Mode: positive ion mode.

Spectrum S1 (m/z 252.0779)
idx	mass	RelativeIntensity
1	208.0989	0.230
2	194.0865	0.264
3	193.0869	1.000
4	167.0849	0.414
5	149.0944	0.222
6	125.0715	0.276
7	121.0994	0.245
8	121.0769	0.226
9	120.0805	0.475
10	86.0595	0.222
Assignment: Fragments with one fitting formula: 86.0595 C4H8NO+. Elutes at 5.8 min.

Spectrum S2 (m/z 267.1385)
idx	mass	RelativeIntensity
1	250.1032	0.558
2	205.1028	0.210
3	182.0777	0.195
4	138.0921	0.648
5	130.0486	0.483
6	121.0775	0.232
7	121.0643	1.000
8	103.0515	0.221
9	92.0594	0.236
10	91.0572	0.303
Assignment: Mass differences fit C5H7NO3 to 138.0921, C6H10O4 to 121.0775. Elutes at 6.4 min.

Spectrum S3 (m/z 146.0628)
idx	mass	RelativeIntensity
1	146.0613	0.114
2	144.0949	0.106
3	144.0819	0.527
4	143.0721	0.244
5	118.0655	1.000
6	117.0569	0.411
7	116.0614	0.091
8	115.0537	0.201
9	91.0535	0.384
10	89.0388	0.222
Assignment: Composition C9H8NO+; not identified further. Class: Indoles and derivatives. A better scan would help confirm this. Estimated probability 0.94. Elutes at 6.1 min.

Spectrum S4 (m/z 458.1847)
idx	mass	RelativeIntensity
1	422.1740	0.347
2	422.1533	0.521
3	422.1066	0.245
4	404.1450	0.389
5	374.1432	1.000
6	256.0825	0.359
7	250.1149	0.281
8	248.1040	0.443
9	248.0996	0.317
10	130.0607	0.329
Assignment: No confident match or formula. Elutes at 6.3 min.

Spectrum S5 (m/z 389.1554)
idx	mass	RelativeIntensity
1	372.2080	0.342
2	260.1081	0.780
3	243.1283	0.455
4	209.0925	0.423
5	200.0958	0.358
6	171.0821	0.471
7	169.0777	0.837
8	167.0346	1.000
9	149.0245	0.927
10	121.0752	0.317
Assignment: Mass differences fit C5H7NO3 to 260.1081. Tentative formulas, best first: C20H25N2O4S+ (87% of fragment height). Elutes at 5.4 min.

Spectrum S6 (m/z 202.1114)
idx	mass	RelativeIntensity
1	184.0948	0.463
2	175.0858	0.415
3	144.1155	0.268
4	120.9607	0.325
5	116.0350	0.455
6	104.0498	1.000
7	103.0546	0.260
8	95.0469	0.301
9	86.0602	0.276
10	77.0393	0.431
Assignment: No confident match or formula. Elutes at 5.7 min.

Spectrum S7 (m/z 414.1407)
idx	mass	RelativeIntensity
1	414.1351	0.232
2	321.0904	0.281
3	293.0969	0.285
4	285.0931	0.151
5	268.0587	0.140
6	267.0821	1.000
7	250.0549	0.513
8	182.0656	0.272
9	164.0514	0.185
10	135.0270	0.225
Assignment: Mass differences fit C5H7NO3 to 285.0931. Elutes at 6.4 min.

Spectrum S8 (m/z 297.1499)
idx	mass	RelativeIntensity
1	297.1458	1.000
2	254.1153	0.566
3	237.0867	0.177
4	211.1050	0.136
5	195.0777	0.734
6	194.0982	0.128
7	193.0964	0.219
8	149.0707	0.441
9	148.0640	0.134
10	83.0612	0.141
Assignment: Fragments with one fitting formula: 83.0612 C4H7N2+. Elutes at 5.8 min.

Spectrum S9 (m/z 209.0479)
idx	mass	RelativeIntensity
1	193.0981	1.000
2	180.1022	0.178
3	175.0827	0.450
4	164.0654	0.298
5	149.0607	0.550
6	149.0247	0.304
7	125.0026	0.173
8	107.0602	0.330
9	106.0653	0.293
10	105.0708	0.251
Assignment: Mass differences fit C2H4O2 to 149.0247. Elutes at 5.1 min.

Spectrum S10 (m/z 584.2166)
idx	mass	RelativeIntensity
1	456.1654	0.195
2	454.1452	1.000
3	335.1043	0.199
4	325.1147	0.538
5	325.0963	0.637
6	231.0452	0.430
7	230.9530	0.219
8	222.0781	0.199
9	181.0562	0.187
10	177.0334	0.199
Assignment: Tentative formulas, best first: C23H39NO14P+ (84% of fragment height). Elutes at 6.3 min.

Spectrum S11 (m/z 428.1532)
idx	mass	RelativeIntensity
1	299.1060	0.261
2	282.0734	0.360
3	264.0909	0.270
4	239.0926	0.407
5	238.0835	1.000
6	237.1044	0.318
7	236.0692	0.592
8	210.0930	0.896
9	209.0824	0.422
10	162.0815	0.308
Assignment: Mass differences fit C5H7NO3 to 299.1060. Elutes at 7.3 min.

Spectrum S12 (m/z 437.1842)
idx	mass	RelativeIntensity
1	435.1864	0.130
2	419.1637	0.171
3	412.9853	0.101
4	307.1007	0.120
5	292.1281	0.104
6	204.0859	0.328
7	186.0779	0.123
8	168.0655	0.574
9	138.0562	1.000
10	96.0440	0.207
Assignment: Tentative formulas, best first: C23H25N4O5+ (79% of fragment height). Elutes at 5.3 min.

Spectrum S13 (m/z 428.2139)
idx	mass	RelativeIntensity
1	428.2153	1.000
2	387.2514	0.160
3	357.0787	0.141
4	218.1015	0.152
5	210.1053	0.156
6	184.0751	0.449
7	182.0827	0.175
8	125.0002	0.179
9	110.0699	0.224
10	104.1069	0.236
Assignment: Mass differences fit C12H20O10 to 104.1069. Fragments with one fitting formula: 104.1069 C5H14NO+. Possible markers: 104.1069 (choline). Elutes at 7.6 min.

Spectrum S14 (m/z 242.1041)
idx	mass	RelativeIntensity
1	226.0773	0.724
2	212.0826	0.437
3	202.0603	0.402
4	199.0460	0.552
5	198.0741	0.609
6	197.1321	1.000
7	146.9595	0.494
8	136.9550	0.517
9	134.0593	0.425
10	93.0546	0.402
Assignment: Best ion formula, uncertain: C9H17NNaO5+. This ion alone may not settle the call. Much of the strong signal is not assigned to this ion. Elutes at 5.6 min.

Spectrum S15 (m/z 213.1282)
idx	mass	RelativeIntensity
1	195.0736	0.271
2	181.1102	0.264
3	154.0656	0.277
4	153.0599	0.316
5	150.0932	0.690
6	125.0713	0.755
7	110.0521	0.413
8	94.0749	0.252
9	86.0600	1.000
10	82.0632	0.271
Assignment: Unknown. Elutes at 4.7 min.

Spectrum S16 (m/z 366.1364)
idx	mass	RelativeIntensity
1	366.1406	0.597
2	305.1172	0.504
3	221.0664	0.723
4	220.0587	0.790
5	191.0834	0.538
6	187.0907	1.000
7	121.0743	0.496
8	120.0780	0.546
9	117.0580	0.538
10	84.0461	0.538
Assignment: Fragments with one fitting formula: 84.0461 C4H6NO+. Possible markers: 84.0461 (glutamate or glutamine fragment). Tentative formulas, best first: C13H24N3O7S+ (91% of fragment height). Elutes at 5.5 min.

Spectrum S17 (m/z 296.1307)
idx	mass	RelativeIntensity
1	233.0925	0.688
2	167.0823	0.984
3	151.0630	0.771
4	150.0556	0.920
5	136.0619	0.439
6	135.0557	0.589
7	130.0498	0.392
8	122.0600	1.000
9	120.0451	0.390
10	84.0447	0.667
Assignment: Likely formula C13H17N3O5 ([M+H]+, ion C13H18N3O5+). Estimated probability 0.75. Elutes at 6.2 min.

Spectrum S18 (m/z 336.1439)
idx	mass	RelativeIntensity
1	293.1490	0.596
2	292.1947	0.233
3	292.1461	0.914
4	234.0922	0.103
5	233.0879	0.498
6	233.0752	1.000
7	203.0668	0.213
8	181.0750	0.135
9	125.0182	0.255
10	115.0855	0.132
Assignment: Fragments with one fitting formula: 115.0855 C5H11N2O+. Elutes at 5.1 min.

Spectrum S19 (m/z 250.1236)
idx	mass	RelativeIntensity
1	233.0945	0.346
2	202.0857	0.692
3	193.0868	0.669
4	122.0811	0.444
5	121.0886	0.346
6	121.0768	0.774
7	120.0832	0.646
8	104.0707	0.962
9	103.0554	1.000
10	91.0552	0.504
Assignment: Mass differences fit NH3 to 233.0945. Tentative formulas, best first: C9H20N3O3S+ (78% of fragment height); C12H16N3O3+ (62% of fragment height). Top candidate: [M+H]+ of C9H19N3O3S. If C9H20N3O3S+: main product ions: 121.0768 C7H9N2+, 104.0707 C4H10NO2+, 103.0554 C8H7+. Elutes at 6.4 min.

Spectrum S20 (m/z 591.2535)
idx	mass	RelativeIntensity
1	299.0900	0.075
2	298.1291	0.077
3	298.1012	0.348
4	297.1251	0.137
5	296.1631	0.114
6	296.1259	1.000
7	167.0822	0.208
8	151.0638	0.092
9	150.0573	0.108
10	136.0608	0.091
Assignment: Tentative formulas, best first: C33H36FN2O7+ (100% of fragment height); C28H39N4O8S+ (100% of fragment height). Top candidate: [M+H]+ of C33H35FN2O7. If C33H36FN2O7+: peaks explained: 298.1012 C21H13FN+, 150.0573 C5H9FNO3+. Elutes at 6.2 min.

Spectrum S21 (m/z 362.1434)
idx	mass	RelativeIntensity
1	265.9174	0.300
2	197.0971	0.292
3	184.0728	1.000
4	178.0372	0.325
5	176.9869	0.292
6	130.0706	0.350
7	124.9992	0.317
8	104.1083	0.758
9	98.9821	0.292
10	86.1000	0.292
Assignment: Fragments with one fitting formula: 104.1083 C5H14NO+. Possible markers: 104.1083 (choline). Elutes at 6.9 min.

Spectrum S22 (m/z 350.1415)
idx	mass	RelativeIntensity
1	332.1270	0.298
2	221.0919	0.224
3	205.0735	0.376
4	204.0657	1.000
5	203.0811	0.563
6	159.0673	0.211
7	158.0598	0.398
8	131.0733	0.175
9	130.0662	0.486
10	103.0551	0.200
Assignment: Mass differences fit H2O to 332.1270. Best ion formula, uncertain: C16H20N3O6+. A better scan would help confirm this. Estimated probability 0.63. Elutes at 6.0 min.

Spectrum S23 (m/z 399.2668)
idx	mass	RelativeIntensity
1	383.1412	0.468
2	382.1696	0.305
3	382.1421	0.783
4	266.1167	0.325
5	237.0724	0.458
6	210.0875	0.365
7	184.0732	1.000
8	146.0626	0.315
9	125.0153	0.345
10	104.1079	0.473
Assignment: Fragments with one fitting formula: 104.1079 C5H14NO+. Possible markers: 104.1079 (choline). Elutes at 8.3 min.

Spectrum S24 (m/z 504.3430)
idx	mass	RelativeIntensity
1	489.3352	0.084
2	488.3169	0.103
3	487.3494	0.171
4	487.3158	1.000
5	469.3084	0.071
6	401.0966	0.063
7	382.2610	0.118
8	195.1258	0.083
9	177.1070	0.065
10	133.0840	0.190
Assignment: Mass differences fit NH3 to 487.3158. Tentative formulas, best first: C28H46N3O5+ (66% of fragment height); C26H47N3NaO5+ (66% of fragment height). Elutes at 8.6 min.

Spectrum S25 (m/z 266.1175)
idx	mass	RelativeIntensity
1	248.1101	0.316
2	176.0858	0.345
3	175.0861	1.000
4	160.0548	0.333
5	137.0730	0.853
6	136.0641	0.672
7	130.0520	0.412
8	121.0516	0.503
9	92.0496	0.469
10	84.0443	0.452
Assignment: Mass differences fit C5H7NO3 to 137.0730. Tentative formulas, best first: C9H20N3O4S+ (83% of fragment height). Top candidate: [M+H]+ of C9H19N3O4S. Elutes at 7.3 min.

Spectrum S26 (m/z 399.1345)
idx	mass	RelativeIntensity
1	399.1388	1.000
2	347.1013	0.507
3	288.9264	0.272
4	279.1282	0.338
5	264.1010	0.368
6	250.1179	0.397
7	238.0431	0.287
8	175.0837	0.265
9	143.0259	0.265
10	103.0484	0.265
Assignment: [M+Na]+ of C17H20N4O6, probably Riboflavin, Cc1cc2nc3c(=O)[nH]c(=O)nc-3n(CC(O)C(O)C(O)CO)c2cc1C. This ion alone may not settle the call. Estimated probability 0.87. Elutes at 7.2 min.

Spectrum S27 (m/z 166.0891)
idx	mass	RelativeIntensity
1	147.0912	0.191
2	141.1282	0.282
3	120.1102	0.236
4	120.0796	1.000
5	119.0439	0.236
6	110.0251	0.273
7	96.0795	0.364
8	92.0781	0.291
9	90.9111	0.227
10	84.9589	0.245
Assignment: Mass differences fit C4H8 to 110.0251. Fragment formulas: 120.0796 C8H10N+, 110.0251 C5H4NO2+, 96.0795 C6H10N+. Likely formula C9H11NO2 ([M+H]+, ion C9H12NO2+). Elutes at 6.6 min.

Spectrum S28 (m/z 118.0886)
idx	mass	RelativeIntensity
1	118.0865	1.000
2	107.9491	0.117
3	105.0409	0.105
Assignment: Best ion formula, uncertain: C5H12NO2+. A better scan would help confirm this. Elutes at 5.1 min.

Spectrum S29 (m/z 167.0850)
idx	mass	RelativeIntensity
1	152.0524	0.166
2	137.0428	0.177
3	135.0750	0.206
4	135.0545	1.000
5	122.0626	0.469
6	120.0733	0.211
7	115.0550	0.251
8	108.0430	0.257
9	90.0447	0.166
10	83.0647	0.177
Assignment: Mass differences fit CH3NO to 122.0626. Best ion formula, uncertain: C8H11N2O2+. A better scan would help confirm this. Much of the strong signal is not assigned to this ion. Elutes at 6.2 min.

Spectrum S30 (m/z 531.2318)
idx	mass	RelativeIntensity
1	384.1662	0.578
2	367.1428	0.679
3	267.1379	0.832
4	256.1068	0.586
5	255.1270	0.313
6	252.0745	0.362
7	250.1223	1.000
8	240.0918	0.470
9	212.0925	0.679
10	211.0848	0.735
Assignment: Unassigned. Elutes at 5.8 min.
